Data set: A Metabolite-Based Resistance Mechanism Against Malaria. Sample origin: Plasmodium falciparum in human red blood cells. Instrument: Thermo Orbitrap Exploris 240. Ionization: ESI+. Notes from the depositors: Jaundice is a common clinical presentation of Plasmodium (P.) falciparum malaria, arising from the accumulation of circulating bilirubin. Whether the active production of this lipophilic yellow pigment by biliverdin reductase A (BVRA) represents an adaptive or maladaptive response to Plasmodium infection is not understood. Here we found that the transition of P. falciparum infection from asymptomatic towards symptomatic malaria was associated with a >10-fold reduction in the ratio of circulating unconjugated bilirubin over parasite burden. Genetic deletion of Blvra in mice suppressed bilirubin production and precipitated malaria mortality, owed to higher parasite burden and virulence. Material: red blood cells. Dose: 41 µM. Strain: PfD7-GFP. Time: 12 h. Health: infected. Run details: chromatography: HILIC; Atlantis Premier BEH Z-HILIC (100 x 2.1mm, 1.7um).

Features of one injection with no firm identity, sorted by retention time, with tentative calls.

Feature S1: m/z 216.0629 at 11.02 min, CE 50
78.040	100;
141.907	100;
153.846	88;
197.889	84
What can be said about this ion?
Tentative composition C5H15NO6P+. This scan alone may not settle the call. Some main peaks are unassigned, so the spectrum may be mixed.

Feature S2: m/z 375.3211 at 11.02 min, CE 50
74.024	10 <C2H4NO2+>;
84.081	96 <C5H10N+>;
86.096	100 <C5H12N+>;
129.102	29 <C6H13N2O+>;
130.086	51 <C6H12NO2+>;
147.113	52 <C6H15N2O2+>;
155.117	6 <C8H15N2O+>;
201.123	35 <C9H17N2O3+>;
260.197	22
Best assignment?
The ion is C20H43N2O4+. This scan alone may not settle the call. Confidence 0.95. The spectrum may be mixed.

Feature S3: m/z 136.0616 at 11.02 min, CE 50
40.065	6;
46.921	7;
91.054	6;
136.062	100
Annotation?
Tentative composition C5H6N5+. Possibly formed in the source.

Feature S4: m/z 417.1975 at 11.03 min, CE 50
72.081	21 <C4H10N+>;
81.034	28 <C5H5O+>;
84.081	25 <C5H10N+>;
95.061	36 <C5H7N2+>;
110.071	100 <C5H8N3+>;
150.091	38 <C9H12NO+>;
156.077	62 <C6H10N3O2+>;
180.100	32 <C8H12N4O+•>;
190.098	24 <C10H12N3O+>;
216.123	42 <C10H18NO4+>;
220.108	24 <C11H14N3O2+>;
333.155	58 <C16H21N4O4+ loss of CH8O4>;
345.156	18 <C17H21N4O4+ loss of H8O4>;
363.166	36 <C17H23N4O5+ loss of 3 H2O>
What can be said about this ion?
[M+H]+ of C17H28N4O8; a weak lead is CC(C)C(NCC1(O)OCC(O)C(O)C1O)C(=O)NC(Cc1cnc[nH]1)C(=O)O or something close to it. Likely class: Carboxylic acids and derivatives. Confidence 0.51.
Chance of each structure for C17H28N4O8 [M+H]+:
CC(C)C(NCC1(O)OCC(O)C(O)C1O)C(=O)NC(Cc1cnc[nH]1)C(=O)O: 9%
CC(C)C(NCC(=O)C(O)C(O)C(O)CO)C(=O)NC(Cc1cnc[nH]1)C(=O)O (in silico): 7%
CC(C)C(NCC1(O)OC(CO)C(O)C1O)C(=O)NC(Cc1cnc[nH]1)C(=O)O: 6%
none of these: 78%

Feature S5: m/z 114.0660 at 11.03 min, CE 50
43.018	6 <C2H3O+ loss of C2H5N3>;
44.049	87 <C2H6N+ loss of C2H2N2O>;
58.065	4 <C3H8N+ loss of CN2O>;
70.065	4;
72.081	21;
86.060	8;
86.071	8 <C3H8N3+ loss of CO>;
101.127	4;
114.066	100 <C4H8N3O+ precursor>
Best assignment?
[M+H]+ of C4H7N3O, probably Creatinine, CN1CC(=O)NC1=N. Likely class: Carboxylic acids and derivatives. Confidence 0.87.
Chance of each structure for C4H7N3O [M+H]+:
Creatinine, CN1CC(=O)NC1=N: 87%
none of these: 13%

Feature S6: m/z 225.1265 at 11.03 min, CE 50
58.065	100 <C3H8N+>;
76.102	22;
168.069	63 <C5H14NO3S+ loss of C3H7N>;
225.127	51 <C8H21N2O3S+ precursor>
Best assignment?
Likely formula C8H20N2O3S ([M+H]+, ion C8H21N2O3S+). Confidence 0.71.

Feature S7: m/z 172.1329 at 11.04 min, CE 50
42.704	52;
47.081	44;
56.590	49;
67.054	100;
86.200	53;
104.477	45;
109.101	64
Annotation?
The ion is C9H18NO2+. Some main peaks are unassigned, so the spectrum may be mixed.

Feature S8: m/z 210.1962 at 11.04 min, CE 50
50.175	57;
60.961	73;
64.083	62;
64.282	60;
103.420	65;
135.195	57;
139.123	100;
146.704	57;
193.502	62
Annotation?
The ion is C12H24N3+. This scan alone may not settle the call. Some main peaks are unassigned, so the spectrum may be mixed.

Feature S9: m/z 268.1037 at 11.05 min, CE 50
77.966	12;
80.833	10;
136.062	100 <C5H6N5+>;
228.416	12
Best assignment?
The ion is C10H14N5O4+. This scan alone may not settle the call. Confidence 0.97.
Chance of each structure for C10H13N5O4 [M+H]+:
2-(hydroxymethyl)-5-(2-imino-1H-purin-9-yl)oxolane-3,4-diol, N=c1nc2c(c[nH]1)ncn2C1OC(CO)C(O)C1O: 14%
Adenosine, Nc1ncnc2c1ncn2C1OC(CO)C(O)C1O: 4%
2-(6-aminopurin-9-yl)oxane-3,4,5-triol, Nc1ncnc2c1ncn2C1OCC(O)C(O)C1O: 4%
none of these: 78%

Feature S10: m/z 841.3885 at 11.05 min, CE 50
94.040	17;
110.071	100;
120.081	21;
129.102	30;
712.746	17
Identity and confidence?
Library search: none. No confident formula. By mass alone: 129.102 C6H13N2O+, 120.081 C8H10N+, 110.071 C5H8N3+, 94.040 C4H4N3+. The spectrum may be mixed.

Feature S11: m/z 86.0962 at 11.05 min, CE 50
44.050	35 <C2H6N+ loss of C3H6>;
61.776	22;
86.096	100 <C5H12N+ precursor>
Best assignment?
Likely formula C5H11N ([M+H]+, ion C5H12N+). This scan alone may not settle the call. Confidence 0.79.
Chance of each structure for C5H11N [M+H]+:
Piperidine, C1CCNCC1: 12%
1-propylaziridine, CCCN1CC1: 3%
none of these: 85%

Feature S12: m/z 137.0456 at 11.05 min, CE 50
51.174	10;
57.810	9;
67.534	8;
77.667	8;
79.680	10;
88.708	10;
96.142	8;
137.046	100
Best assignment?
The ion is C5H5N4O+. This scan alone may not settle the call.

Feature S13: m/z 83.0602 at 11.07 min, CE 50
42.034	100 <C2H4N+ loss of C2H3N>;
83.060	27 <C4H7N2+ precursor>
What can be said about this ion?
The ion is C4H7N2+. This scan alone may not settle the call. Confidence 0.97.

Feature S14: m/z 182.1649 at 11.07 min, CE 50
51.995	28;
97.076	29 <C5H9N2+ loss of C5H11N>;
111.092	63 <C6H11N2+ loss of C4H9N>;
139.123	100 <C8H15N2+ loss of C2H5N>
What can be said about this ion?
Likely formula C10H19N3 ([M+H]+, ion C10H20N3+). Confidence 0.75.

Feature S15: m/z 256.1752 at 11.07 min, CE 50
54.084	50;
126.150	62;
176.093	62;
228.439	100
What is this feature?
Tentative composition C10H26NO6+. Another ion of the same compound would help confirm this. Some main peaks are unassigned, so the spectrum may be mixed.

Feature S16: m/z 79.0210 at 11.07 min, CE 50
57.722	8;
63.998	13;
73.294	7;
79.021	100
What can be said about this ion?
The ion is C2H7OS+. This scan alone may not settle the call.

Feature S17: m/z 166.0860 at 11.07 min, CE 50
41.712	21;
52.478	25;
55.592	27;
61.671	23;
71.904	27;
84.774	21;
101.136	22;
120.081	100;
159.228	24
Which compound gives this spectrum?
Likely formula C9H11NO2 ([M+H]+, ion C9H12NO2+). Some main peaks are unassigned, so the spectrum may be mixed.

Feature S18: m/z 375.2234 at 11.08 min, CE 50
70.029	5 <C3H4NO+>;
74.023	9 <C2H4NO2+>;
84.081	100 <C5H10N+>;
86.096	99 <C5H12N+>;
129.102	30 <C6H13N2O+>;
130.086	50 <C6H12NO2+>;
147.113	43 <C6H15N2O2+>;
155.118	6 <C8H15N2O+>;
201.123	35 <C9H17N2O3+>;
260.197	24 <C12H26N3O3+>;
375.223	14 <C16H31N4O6+ precursor>
Identity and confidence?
[M+H]+ of C16H30N4O6; a weak lead is aspartylisoleucyllysine, CCC(C)C(NC(=O)C(N)CC(=O)O)C(=O)NC(CCCCN)C(=O)O or something close to it. Confidence 0.52.
Chance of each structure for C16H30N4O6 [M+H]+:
aspartylleucyllysine, CC(C)CC(NC(=O)C(N)CC(=O)O)C(=O)NC(CCCCN)C(=O)O: 10%
aspartylisoleucyllysine, CCC(C)C(NC(=O)C(N)CC(=O)O)C(=O)NC(CCCCN)C(=O)O: 9%
none of these: 81%

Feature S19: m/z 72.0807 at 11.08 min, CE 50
44.049	9 <C2H6N+ loss of C2H4>;
55.054	33 <C4H7+ loss of NH3>;
56.936	5;
67.983	4;
68.775	5;
72.081	100 <C4H10N+ precursor>
Annotation?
Likely formula C4H9N ([M+H]+, ion C4H10N+). Confidence 0.87.
Chance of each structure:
Pyrrolidine, C1CCNC1 as [M+H]+: 20%
1-amino-2-methylpropan-2-ol, CC(C)(O)CN as [M+H-H2O]+: 5%
none of these: 75%

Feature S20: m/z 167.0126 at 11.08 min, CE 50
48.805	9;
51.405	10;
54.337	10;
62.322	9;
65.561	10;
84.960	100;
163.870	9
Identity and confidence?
Reads as inorganic or metal-containing ion. This scan alone may not settle the call. Confidence 0.78.

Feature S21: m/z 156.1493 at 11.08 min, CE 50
78.307	28;
95.139	32;
113.108	100 <C6H13N2+ loss of C2H5N>;
136.023	26
Annotation?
Likely formula C8H17N3 ([M+H]+, ion C8H18N3+). This scan alone may not settle the call. Confidence 0.73.

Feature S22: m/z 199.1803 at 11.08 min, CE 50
49.732	27;
74.097	100 <C4H12N+>;
88.356	25;
95.061	24 <C5H7N2+>;
100.076	26 <C5H10NO+ loss of C6H13N>;
132.775	23;
147.462	24
Which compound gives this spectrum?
Likely formula C11H22N2O ([M+H]+, ion C11H23N2O+). Likely class: Organic carbonic acids and derivatives. Confidence 0.74. The spectrum may be mixed.
Chance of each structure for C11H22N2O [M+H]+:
3-cyclohexyl-1,1-diethylurea, CCN(CC)C(=O)NC1CCCCC1: 37%
none of these: 63%

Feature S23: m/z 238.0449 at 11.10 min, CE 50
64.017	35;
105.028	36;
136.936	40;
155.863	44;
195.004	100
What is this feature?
Tentative composition C5H14NNaO6P+. This scan alone may not settle the call.

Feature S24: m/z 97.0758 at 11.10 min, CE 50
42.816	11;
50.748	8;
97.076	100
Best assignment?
The ion is C5H9N2+. This scan alone may not settle the call.

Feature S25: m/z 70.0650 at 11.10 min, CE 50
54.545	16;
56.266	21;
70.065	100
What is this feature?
The ion is C4H8N+. Possibly formed in the source.

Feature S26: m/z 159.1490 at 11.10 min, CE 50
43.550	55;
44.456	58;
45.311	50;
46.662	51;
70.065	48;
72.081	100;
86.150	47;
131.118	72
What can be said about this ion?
Likely formula C8H18N2O ([M+H]+, ion C8H19N2O+). Some main peaks are unassigned, so the spectrum may be mixed. The spectrum may be mixed.

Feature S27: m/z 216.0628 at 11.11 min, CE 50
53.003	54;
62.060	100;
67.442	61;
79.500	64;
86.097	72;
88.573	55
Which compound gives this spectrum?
Tentative composition C5H15NO6P+. This scan alone may not settle the call.

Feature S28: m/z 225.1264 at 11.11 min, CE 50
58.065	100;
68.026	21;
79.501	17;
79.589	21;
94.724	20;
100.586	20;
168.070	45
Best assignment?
Tentative composition C8H21N2O3S+.

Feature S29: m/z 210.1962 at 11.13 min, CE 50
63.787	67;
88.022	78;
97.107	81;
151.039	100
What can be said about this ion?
Tentative composition C12H24N3+. This scan alone may not settle the call. Some main peaks are unassigned, so the spectrum may be mixed.
